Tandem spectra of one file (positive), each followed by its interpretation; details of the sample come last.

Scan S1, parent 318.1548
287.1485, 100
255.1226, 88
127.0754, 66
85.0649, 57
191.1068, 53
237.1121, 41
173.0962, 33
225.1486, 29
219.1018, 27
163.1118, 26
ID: Ion C14H24NO7+, likely [M+NH4]+ of C14H20O7; structure open. Observed at 7.4 min.
Annotated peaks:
  85.0649: C5H9O+
  127.0754: C7H11O2+
  163.1118: C11H15O+
  173.0962: C12H13O+
  191.1068: C12H15O2+
  219.1018: C13H15O3+
  225.1486: C13H21O3+
  237.1121: C13H17O4+
  255.1226: C13H19O5+

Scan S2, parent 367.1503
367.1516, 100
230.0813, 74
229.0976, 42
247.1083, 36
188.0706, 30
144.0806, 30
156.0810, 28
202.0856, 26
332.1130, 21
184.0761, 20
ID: Likely 1-beta-D-Glucopyranosyl-L-tryptophan, NC(Cc1cn(C2OC(CO)C(O)C(O)C2O)c2ccccc12)C(=O)O or a close isomer (C17H22N2O7, [M+H]+). Observed at 1.4 min.
Annotated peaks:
  144.0806: C10H10N+
  156.0810: C11H10N+
  184.0761: C12H10NO+
  188.0706: C11H10NO2+
  202.0856: C12H12NO2+
  229.0976: C13H13N2O2+
  230.0813: C13H12NO3+
  247.1083: C13H15N2O3+
  332.1130: C17H18NO6+
  367.1516: C17H23N2O7+ precursor
Ranked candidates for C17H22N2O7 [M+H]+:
  Tryptophan 2-C-mannoside, NC(Cc1c(C2OC(CO)C(O)C(O)C2O)[nH]c2ccccc12)C(=O)O: 0.30
  O=C(O)C1Cc2c([nH]c3ccccc23)C(C(O)C(O)C(O)C(O)CO)N1: 0.12
  1-beta-D-Glucopyranosyl-L-tryptophan, NC(Cc1cn(C2OC(CO)C(O)C(O)C2O)c2ccccc12)C(=O)O: 0.10
  none of these: 0.48

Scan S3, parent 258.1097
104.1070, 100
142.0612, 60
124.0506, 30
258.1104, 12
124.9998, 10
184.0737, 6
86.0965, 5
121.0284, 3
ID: Small ions: 142.0612 C5H8N3O2+, 124.0506 C5H6N3O+, 104.1070 C5H14NO+, 86.0965 C5H12N+. Possible markers: 104.1070 (choline). Tentative formulas, best first: C10H16N3O5+, score 0.16. Observed at 0.9 min.

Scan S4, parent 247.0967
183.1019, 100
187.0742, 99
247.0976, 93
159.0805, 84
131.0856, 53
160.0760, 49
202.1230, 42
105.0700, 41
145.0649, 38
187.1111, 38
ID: Composition C14H15O4+; not identified further. Observed at 4.5 min.
Annotated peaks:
  105.0700: C8H9+
  131.0856: C10H11+
  145.0649: C10H9O+
  159.0805: C11H11O+
  247.0976: C14H15O4+ precursor

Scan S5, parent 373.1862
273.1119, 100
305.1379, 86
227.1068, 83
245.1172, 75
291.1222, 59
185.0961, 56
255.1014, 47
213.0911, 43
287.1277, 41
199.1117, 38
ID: Ion formula probably C18H29O8+. Observed at 5.8 min.
Annotated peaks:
  185.0961: C13H13O+
  199.1117: C14H15O+
  227.1068: C15H15O2+
  245.1172: C15H17O3+
  255.1014: C16H15O3+
  273.1119: C16H17O4+
  287.1277: C17H19O4+
  291.1222: C16H19O5+
  305.1379: C17H21O5+

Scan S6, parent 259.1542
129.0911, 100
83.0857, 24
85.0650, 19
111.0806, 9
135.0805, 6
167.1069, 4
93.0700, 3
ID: Ion C13H23O5+, likely [M+H]+ of C13H22O5; structure open. Observed at 5.0 min.
Annotated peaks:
  83.0857: C6H11+
  85.0650: C5H9O+
  111.0806: C7H11O+
  129.0911: C7H13O2+
  135.0805: C9H11O+
  167.1069: C10H15O2+
Ranked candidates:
  ascr#1, CC(CCCCC(=O)O)OC1OC(C)C(O)CC1O as [M+H-H2O]+: 0.19
  CC(=O)C=CCC(C)OC1OC(C)C(O)CC1O as [M+H]+: 0.05
  none of these: 0.76

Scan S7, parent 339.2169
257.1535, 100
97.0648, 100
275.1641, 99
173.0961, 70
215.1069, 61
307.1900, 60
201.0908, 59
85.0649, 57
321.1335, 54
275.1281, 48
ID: Ion C19H31O5+, likely [M+H]+ of C19H30O5; structure open. Observed at 5.6 min.
Annotated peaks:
  85.0649: C5H9O+
  97.0648: C6H9O+
  173.0961: C12H13O+
  257.1535: C17H21O2+
  275.1641: C17H23O3+
  307.1900: C18H27O4+

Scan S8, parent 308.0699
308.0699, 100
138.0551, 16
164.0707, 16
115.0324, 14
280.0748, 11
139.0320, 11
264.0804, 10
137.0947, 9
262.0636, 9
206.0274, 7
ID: Ion C13H14N3O4S+, likely [M+H]+ of C13H13N3O4S; structure open. Observed at 0.9 min.
Annotated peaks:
  115.0324: C4H7N2S+
  137.0947: C7H11N3+•
  138.0551: C7H8NO2+
  139.0320: C6H7N2S+
  164.0707: C9H10NO2+
  206.0274: C10H8NO2S+
  262.0636: C12H12N3O2S+
  264.0804: C12H14N3O2S+
  280.0748: C12H14N3O3S+
  308.0699: C13H14N3O4S+ precursor

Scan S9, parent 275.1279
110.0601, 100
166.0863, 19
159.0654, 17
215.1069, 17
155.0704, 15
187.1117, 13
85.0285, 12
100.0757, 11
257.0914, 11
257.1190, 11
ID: Precursor loses C2H4O2 to 215.1069. Small ions: 155.0704 C8H11O3+, 110.0601 C6H8NO+, 100.0757 C5H10NO+, 85.0285 C4H5O2+. Observed at 5.4 min.

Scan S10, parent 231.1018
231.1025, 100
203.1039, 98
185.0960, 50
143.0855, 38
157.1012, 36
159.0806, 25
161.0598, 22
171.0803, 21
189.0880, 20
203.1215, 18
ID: Composition C14H15O3+; not identified further. Observed at 5.8 min.
Annotated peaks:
  143.0855: C11H11+
  157.1012: C12H13+
  159.0806: C11H11O+
  161.0598: C10H9O2+
  171.0803: C12H11O+
  185.0960: C13H13O+
  231.1025: C14H15O3+ precursor

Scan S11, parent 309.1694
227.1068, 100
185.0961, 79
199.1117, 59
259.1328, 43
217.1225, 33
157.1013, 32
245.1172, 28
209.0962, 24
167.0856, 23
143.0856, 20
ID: Ion C17H25O5+, likely [M+H]+ of C17H24O5; structure open. Observed at 6.3 min.
Annotated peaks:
  143.0856: C11H11+
  157.1013: C12H13+
  167.0856: C13H11+
  199.1117: C14H15O+
  209.0962: C15H13O+
  217.1225: C14H17O2+
  227.1068: C15H15O2+
  245.1172: C15H17O3+
  259.1328: C16H19O3+

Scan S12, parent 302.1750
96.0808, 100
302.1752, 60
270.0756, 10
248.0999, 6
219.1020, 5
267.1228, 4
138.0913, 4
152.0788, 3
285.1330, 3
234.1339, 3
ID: Ion formula probably C18H24NO3+. Observed at 4.5 min.
Annotated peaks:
  96.0808: C6H10N+
  219.1020: C13H15O3+
  302.1752: C18H24NO3+ precursor

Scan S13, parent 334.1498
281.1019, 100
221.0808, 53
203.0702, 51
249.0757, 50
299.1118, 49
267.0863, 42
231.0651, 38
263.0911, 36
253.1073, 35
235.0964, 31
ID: Ion formula probably C14H24NO8+. Observed at 3.9 min.
Annotated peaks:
  203.0702: C12H11O3+
  221.0808: C12H13O4+
  231.0651: C13H11O4+
  235.0964: C13H15O4+
  249.0757: C13H13O5+
  253.1073: C13H17O5+
  263.0911: C14H15O5+
  267.0863: C13H15O6+
  281.1019: C14H17O6+
  299.1118: C14H19O7+

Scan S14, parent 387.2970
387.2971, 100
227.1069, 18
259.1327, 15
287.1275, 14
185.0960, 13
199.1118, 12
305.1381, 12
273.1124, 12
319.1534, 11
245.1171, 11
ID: Unknown. Observed at 7.0 min.

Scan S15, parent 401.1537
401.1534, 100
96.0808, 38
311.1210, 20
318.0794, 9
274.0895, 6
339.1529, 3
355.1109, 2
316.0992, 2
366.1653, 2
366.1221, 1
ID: Ion formula probably C21H25N2O4S+. Observed at 4.9 min.
Annotated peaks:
  96.0808: C6H10N+
  274.0895: C15H16NO2S+
  311.1210: C18H19N2OS+
  316.0992: C17H18NO3S+
  318.0794: C16H16NO4S+
  339.1529: C20H23N2OS+
  355.1109: C19H19N2O3S+
  401.1534: C21H25N2O4S+ precursor

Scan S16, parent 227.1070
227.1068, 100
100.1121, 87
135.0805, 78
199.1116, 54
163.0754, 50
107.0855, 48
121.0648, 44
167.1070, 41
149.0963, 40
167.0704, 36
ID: Ion formula probably C15H15O2+. Observed at 6.4 min.
Annotated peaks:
  107.0855: C8H11+
  121.0648: C8H9O+
  135.0805: C9H11O+
  163.0754: C10H11O2+
  199.1116: C14H15O+
  227.1068: C15H15O2+ precursor

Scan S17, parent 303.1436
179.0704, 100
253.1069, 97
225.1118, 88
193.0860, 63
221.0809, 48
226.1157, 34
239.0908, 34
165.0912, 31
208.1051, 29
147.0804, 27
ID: Ion C14H23O7+, likely [M+H]+ of C14H22O7; structure open. Observed at 5.8 min.
Annotated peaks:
  147.0804: C10H11O+
  165.0912: C10H13O2+
  193.0860: C11H13O3+
  221.0809: C12H13O4+
  225.1118: C12H17O4+
  239.0908: C12H15O5+
  253.1069: C13H17O5+

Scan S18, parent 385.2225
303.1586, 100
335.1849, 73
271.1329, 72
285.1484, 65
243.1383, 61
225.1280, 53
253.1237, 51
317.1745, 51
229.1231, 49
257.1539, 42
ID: Ion formula probably C20H33O7+. Observed at 7.2 min.
Annotated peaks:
  257.1539: C17H21O2+
  271.1329: C17H19O3+
  285.1484: C18H21O3+
  303.1586: C18H23O4+
  317.1745: C19H25O4+
  335.1849: C19H27O5+

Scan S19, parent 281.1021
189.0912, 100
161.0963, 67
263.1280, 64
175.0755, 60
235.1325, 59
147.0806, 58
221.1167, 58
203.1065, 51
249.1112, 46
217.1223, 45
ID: No confident match or formula. Observed at 5.3 min.

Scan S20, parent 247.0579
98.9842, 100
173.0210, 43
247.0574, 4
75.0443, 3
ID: [M+H]+ of C6H15O8P, probably glycero-3-phospho-(1'-glycerol), O=P(O)(OCC(O)CO)OCC(O)CO. Observed at 0.7 min.
Annotated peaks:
  98.9842: H4O4P+
  173.0210: C3H10O6P+
  247.0574: C6H16O8P+ precursor
Ranked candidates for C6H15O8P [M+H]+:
  glycero-3-phospho-(1'-glycerol), O=P(O)(OCC(O)CO)OCC(O)CO: 0.72
  O=P(O)(OCC(O)CO)OC(CO)CO: 0.04
  none of these: 0.24

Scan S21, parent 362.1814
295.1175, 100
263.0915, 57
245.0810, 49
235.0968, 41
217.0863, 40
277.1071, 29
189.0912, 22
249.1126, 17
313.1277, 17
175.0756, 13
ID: Ion formula probably C16H28NO8+. Observed at 5.1 min.
Annotated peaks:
  175.0756: C11H11O2+
  189.0912: C12H13O2+
  217.0863: C13H13O3+
  235.0968: C13H15O4+
  245.0810: C14H13O4+
  249.1126: C14H17O4+
  263.0915: C14H15O5+
  277.1071: C15H17O5+
  295.1175: C15H19O6+
  313.1277: C15H21O7+

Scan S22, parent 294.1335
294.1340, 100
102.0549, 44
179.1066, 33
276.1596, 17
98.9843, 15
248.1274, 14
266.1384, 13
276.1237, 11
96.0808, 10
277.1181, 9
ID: Ion C15H20NO5+, likely [M+H]+ of C15H19NO5; structure open. Observed at 2.7 min.
Annotated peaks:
  96.0808: C6H10N+
  102.0549: C4H8NO2+
  179.1066: C11H15O2+
  248.1274: C14H18NO3+
  266.1384: C14H20NO4+
  276.1237: C15H18NO4+
  294.1340: C15H20NO5+ precursor

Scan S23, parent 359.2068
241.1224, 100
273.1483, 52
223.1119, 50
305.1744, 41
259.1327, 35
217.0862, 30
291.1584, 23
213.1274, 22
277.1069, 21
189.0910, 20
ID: Ion formula probably C18H31O7+. Observed at 6.9 min.
Annotated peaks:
  189.0910: C12H13O2+
  213.1274: C15H17O+
  241.1224: C16H17O2+
  259.1327: C16H19O3+
  273.1483: C17H21O3+
  291.1584: C17H23O4+
  305.1744: C18H25O4+

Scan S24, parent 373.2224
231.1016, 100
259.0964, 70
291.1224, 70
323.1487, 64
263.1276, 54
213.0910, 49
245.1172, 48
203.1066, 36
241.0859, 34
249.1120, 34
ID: No confident match or formula. Observed at 7.4 min.

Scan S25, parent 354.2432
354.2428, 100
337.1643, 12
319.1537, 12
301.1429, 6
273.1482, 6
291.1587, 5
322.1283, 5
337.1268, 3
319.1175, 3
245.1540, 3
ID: Unknown. Observed at 6.1 min.

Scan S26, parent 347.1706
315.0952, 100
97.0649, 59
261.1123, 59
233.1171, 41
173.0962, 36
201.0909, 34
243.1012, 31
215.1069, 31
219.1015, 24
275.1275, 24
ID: Small ions: 97.0649 C6H9O+. Observed at 4.8 min.

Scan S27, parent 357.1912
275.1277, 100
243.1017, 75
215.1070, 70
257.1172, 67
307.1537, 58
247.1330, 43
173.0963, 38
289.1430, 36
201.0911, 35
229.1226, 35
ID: Ion C18H29O7+, likely [M+H]+ of C18H28O7; structure open. Observed at 6.3 min.
Annotated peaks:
  173.0963: C12H13O+
  229.1226: C15H17O2+
  243.1017: C15H15O3+
  247.1330: C15H19O3+
  257.1172: C16H17O3+
  275.1277: C16H19O4+
  289.1430: C17H21O4+
  307.1537: C17H23O5+

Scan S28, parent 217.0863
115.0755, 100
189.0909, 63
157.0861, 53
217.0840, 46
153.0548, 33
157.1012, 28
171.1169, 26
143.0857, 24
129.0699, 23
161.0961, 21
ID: Composition C13H13O3+; not identified further. Observed at 5.1 min.
Annotated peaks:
  129.0699: C10H9+
  143.0857: C11H11+
  153.0548: C8H9O3+
  161.0961: C11H13O+
  189.0909: C12H13O2+
  217.0840: C13H13O3+ precursor

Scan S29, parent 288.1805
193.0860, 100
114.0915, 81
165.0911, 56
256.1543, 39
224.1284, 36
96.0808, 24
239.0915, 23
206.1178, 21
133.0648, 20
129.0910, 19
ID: Precursor loses CH4O to 256.1543. Small ions: 129.0910 C7H13O2+, 114.0915 C6H12NO+, 96.0808 C6H10N+. Tentative formulas, best first: C14H26NO5+, score 0.26. Observed at 6.2 min.

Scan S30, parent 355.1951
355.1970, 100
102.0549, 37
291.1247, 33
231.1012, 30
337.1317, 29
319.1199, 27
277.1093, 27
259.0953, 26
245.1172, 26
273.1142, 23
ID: Ion formula probably C18H28NO6+. The selected precursor is its M+1 isotope peak. Observed at 4.5 min.

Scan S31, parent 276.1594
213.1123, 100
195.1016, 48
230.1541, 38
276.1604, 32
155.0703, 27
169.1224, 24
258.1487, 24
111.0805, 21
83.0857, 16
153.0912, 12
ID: Precursor loses H2O to 258.1487, CH2O2 to 230.1541. Small ions: 169.1224 C10H17O2+, 155.0703 C8H11O3+, 153.0912 C9H13O2+, 111.0805 C7H11O+, 83.0857 C6H11+. Observed at 4.3 min.

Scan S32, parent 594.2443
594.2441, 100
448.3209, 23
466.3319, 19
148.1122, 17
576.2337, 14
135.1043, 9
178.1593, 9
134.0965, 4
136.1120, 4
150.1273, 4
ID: Precursor loses H2O to 576.2337. Small ions: 150.1273 C10H16N+, 148.1122 C10H14N+, 136.1120 C9H14N+, 134.0965 C9H12N+. Observed at 6.4 min.

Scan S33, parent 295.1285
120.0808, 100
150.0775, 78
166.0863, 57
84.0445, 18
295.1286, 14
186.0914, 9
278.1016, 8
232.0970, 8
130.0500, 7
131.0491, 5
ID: [M+H]+ of C14H18N2O5, probably Glutamylphenylalanine, NC(CCC(=O)NC(Cc1ccccc1)C(=O)O)C(=O)O. Likely class: Carboxylic acids and derivatives. Observed at 3.1 min.
Annotated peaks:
  84.0445: C4H6NO+
  120.0808: C8H10N+ phenylalanine immonium
  130.0500: C5H8NO3+ from *C(=O)CCC(N)C(=O)O
  131.0491: C9H7O+
  166.0863: C9H12NO2+ from *NC(Cc1ccccc1)C(=O)O
  186.0914: C12H12NO+
  232.0970: C13H14NO3+
  278.1016: C14H16NO5+
  295.1286: C14H19N2O5+ precursor
Ranked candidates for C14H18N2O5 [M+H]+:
  Glutamylphenylalanine, NC(CCC(=O)NC(Cc1ccccc1)C(=O)O)C(=O)O: 0.77
  none of these: 0.23

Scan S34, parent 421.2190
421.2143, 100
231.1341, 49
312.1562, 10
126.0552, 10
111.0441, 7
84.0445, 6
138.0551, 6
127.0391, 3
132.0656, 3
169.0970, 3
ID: Small ions: 169.0970 C8H13N2O2+, 138.0551 C7H8NO2+, 132.0656 C5H10NO3+, 127.0391 C6H7O3+, 126.0552 C6H8NO2+, 111.0441 C6H7O2+, 84.0445 C4H6NO+. Tentative formulas, best first: C18H33N2O9+, score 0.48. Observed at 0.7 min.

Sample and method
Source given for the study: environmental samples
MS platform: Q Exactive
Material: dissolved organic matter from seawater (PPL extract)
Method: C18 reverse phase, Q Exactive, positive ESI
Extract: solid phase extraction (PPL), methanol
Data set: Lab ETNP 2017 and 2018
Accession: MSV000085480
